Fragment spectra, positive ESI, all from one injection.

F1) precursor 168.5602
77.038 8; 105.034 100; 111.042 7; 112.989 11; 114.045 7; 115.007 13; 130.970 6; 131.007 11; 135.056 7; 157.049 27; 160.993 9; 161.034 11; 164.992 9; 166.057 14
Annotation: No annotation. RT 3.6 min.

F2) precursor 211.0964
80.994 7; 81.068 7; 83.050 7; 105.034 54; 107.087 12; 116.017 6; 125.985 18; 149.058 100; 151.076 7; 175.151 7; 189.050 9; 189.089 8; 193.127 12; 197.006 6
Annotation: Ion formula probably C11H15O4+. RT 3.8 min.

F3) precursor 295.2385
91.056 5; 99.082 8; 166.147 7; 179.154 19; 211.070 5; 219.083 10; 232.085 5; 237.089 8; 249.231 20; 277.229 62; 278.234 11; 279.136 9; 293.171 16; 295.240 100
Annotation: Ion formula probably C17H31N2O2+. RT 3.3 min.

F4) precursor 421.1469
83.088 4; 111.079 5; 125.096 10 = C8H13O+; 171.101 6; 175.096 4 = C8H15O4+; 189.114 5; 213.112 7 = C11H17O4+; 227.131 10; 228.132 5; 231.124 15 = C11H19O5+; 245.139 13 = C12H21O5+; 401.217 8; 402.221 3; 421.148 100 = C19H26NaO9+ precursor
Annotation: Ion formula probably C19H26NaO9+. A better scan would help confirm this. (p = 0.69). RT 3.5 min.

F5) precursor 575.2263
130.087 6; 171.048 6; 184.112 5; 261.112 57 = C15H17O4+; 262.111 19; 292.218 5; 303.169 6; 337.105 100 = C18H18NaO5+; 338.111 21; 365.139 6 = C22H21O5+; 463.266 5; 572.265 5; 572.444 5; 573.352 6
Annotation: C31H36NaO9+; most likely C31H36O9 as [M+Na]+. No structure assigned. A better scan would help confirm this. (p = 0.73). RT 3.6 min.

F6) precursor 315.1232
77.038 3; 105.033 36 = C7H5O+; 125.058 3; 149.060 100 = C9H9O2+; 150.064 11; 151.119 2; 204.137 2; 214.107 9; 226.145 7; 252.164 4; 298.201 5; 299.144 3; 313.173 2; 313.189 3
Annotation: [M+H]+ of C18H18O5; best candidate, uncertain: Diethylene glycol dibenzoate, O=C(OCCOCCOC(=O)c1ccccc1)c1ccccc1. A better scan would help confirm this. (p = 0.62). RT 3.3 min.
Candidates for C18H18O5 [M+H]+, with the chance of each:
  0.62 Diethylene glycol dibenzoate, O=C(OCCOCCOC(=O)c1ccccc1)c1ccccc1
  0.38 other

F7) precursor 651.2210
104.108 5; 165.090 6 = C10H13O2+; 227.128 9 = C12H19O4+; 263.201 5 = C17H27O2+; 299.149 5 = C15H23O6+; 301.152 6; 303.143 8 = C12H24NaO7+; 337.104 100 = C18H18NaO5+; 338.108 19; 355.173 5; 365.138 6 = C22H21O5+; 383.188 5; 648.383 8; 649.409 6
Annotation: Ion formula probably C36H36NaO10+. (p = 0.80). RT 3.7 min.

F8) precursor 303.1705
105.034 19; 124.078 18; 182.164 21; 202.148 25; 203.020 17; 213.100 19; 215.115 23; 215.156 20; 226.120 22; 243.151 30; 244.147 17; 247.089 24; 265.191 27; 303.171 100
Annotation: Ion formula probably C17H23N2O3+. A better scan would help confirm this. Much of the strong signal is not assigned to this ion. RT 3.7 min.

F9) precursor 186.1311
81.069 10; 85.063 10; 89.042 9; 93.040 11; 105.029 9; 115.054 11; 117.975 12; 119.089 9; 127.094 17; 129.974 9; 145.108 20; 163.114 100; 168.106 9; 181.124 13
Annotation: Unknown. RT 3.4 min.

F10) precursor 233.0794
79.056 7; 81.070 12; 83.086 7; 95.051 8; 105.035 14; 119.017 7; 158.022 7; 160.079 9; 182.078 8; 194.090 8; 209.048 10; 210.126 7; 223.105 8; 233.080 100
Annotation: Ion formula probably C11H14NaO4+. A better scan would help confirm this. RT 3.7 min.

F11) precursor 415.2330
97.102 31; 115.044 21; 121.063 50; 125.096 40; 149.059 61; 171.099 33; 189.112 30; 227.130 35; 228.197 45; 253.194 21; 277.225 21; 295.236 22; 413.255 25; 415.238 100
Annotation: Low-mass fragments fit 97.102 C7H13+. RT 3.7 min.

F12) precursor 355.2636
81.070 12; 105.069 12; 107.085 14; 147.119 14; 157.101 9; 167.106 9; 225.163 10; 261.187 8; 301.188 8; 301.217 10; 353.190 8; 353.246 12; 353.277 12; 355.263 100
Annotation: Ion formula probably C24H35O2+. RT 3.5 min.

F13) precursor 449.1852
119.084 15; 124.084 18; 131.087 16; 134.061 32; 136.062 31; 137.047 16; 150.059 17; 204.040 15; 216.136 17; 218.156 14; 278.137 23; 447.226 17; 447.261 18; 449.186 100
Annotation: Ion formula probably C21H29N4O5S+. A better scan would help confirm this. RT 3.8 min.

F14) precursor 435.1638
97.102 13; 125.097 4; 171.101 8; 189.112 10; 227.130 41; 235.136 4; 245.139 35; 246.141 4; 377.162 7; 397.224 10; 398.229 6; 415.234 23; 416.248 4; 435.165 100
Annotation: Low-mass fragments fit 97.102 C7H13+. RT 3.7 min.

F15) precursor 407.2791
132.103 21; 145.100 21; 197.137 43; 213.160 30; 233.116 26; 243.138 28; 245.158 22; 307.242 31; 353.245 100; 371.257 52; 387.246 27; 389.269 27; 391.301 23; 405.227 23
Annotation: Neutral losses: H2O to 389.269, 2 H2O to 371.257. RT 3.7 min.

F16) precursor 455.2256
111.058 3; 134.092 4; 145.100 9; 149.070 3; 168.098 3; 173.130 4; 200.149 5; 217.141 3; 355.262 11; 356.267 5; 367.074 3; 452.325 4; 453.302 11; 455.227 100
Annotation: Ion formula probably C21H36NaO9+. A better scan would help confirm this. RT 3.6 min.

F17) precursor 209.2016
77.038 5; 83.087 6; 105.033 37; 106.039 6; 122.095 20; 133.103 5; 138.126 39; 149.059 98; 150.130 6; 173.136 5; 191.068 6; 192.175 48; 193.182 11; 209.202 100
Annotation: Ion formula probably C13H25N2+. This spectrum alone may not be enough to confirm it. RT 3.3 min.

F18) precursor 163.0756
75.026 3; 77.038 3; 95.049 6 = C6H7O+ (loss of C4H4O); 104.008 2; 105.034 100 = C7H5O+ (loss of C3H6O); 105.140 2; 106.035 8; 127.097 4; 135.047 3; 140.059 2; 145.104 3; 146.062 2; 149.063 2; 163.077 66 = C10H11O2+ precursor
Annotation: C10H11O2+; most likely C10H10O2 as [M+H]+. No structure assigned. A better scan would help confirm this. (p = 0.92). RT 3.5 min.
Candidates, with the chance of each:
  0.12 CC(C)C(=O)c1ccc(O)c(O)c1 as [M+H-H2O]+
  0.08 Benzoylacetone, CC(=O)CC(=O)c1ccccc1 as [M+H]+
  0.06 Allyl benzoate, C=CCOC(=O)c1ccccc1 as [M+H]+
  0.74 other

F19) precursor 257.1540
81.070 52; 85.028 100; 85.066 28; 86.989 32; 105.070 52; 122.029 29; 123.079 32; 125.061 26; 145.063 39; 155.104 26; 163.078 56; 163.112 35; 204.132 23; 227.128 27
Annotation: [M+H]+ of C17H20O2; best candidate, uncertain: Bisphenol C, Cc1cc(C(C)(C)c2ccc(O)c(C)c2)ccc1O. Much of the strong signal is not assigned to this ion. RT 3.4 min.

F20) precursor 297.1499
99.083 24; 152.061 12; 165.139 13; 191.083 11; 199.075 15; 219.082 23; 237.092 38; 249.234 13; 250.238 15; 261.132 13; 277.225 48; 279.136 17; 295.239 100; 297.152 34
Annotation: The ion is C19H21O3+. A better scan would help confirm this. Much of the strong signal is not assigned to this ion. RT 3.4 min.

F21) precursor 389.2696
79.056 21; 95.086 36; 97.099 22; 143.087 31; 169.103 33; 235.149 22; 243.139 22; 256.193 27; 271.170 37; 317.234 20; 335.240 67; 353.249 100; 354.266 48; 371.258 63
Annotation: The ion is C24H37O4+. Much of the strong signal is not assigned to this ion. RT 3.7 min.

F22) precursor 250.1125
100.024 7; 101.026 7; 133.090 12; 134.046 16 = C5H4N5+; 134.102 7; 151.002 6; 182.049 100 = C6H8N5S+ (loss of C5H8); 183.055 11; 184.046 9; 204.031 7; 230.176 6; 235.166 6; 240.087 9; 250.111 61 = C11H16N5S+ precursor
Annotation: C11H16N5S+; most likely C11H15N5S as [M+H]+. No structure assigned. A better scan would help confirm this. (p = 0.91). RT 3.5 min.
Candidates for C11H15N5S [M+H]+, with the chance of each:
  0.31 N-(3-methylbut-2-enyl)-2-methylsulfanyl-7H-purin-6-amine, CSc1nc(NCC=C(C)C)c2[nH]cnc2n1
  0.69 other

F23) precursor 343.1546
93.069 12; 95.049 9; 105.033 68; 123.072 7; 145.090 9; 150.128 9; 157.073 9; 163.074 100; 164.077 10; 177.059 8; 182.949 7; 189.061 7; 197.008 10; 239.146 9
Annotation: Ion formula probably C20H23O5+. RT 3.8 min.

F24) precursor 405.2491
97.102 33 = C7H13+; 107.087 12; 125.096 35 = C8H13O+; 171.102 15 = C9H15O3+; 189.114 25; 217.142 30; 227.127 34 = C12H19O4+; 237.192 8; 245.138 36 = C12H21O5+; 369.231 29; 387.239 100 = C20H35O7+ (loss of H2O); 388.236 13; 389.257 9; 403.258 57
Annotation: Ion formula probably C20H37O8+. RT 3.6 min.

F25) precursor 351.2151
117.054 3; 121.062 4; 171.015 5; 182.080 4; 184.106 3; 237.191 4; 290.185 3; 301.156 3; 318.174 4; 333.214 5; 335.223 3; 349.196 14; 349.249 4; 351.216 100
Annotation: Ion formula probably C18H32NaO5+. A better scan would help confirm this. RT 3.3 min.

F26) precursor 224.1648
83.089 10; 93.069 10; 97.100 12 = C7H13+; 107.083 11; 117.069 10; 125.096 34 = C8H13O+ (loss of C5H9NO); 134.096 100 = C9H12N+ (loss of C4H10O2); 143.107 52 = C8H15O2+ (loss of C5H7N); 144.072 9; 146.095 11; 178.158 20 = C12H20N+ (loss of CH2O2); 181.168 9; 206.154 47 = C13H20NO+ (loss of H2O); 224.168 42
Annotation: C13H22NO2+; most likely C13H21NO2 as [M+H]+. No structure assigned. (p = 0.80). RT 3.6 min.

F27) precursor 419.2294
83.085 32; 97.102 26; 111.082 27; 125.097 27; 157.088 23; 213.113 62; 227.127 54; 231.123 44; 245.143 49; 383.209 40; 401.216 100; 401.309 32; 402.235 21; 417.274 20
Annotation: Neutral losses: 2 H2O to 383.209. Low-mass fragments fit 125.097 C8H13O+. RT 3.5 min.

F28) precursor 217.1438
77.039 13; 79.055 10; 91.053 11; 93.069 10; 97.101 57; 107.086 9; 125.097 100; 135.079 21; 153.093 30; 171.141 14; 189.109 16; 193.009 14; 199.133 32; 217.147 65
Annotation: Tentative formulas, best first: C11H21O4+ 0.94. Top candidate: [M+H]+ of C11H20O4. Under C11H21O4+: fragment formulas: 199.133 C11H19O3+, 125.097 C8H13O+, 107.086 C8H11+, 97.101 C7H13+, 93.069 C7H9+, 91.053 C7H7+, 79.055 C6H7+, 77.039 C6H5+. Neutral losses: H2O to 199.133. RT 3.7 min.

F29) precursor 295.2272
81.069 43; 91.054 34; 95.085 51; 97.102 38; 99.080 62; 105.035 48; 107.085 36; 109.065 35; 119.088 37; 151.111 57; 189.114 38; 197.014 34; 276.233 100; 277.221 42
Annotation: The ion is C18H31O3+. RT 3.5 min.

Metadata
Organism or sample type: Homo sapiens
Instrument: maXis
Treatment: antibiotic use within <6 months
Material: stool
Extract: 90% EtOH
Clinical group: vaginal birth
Project: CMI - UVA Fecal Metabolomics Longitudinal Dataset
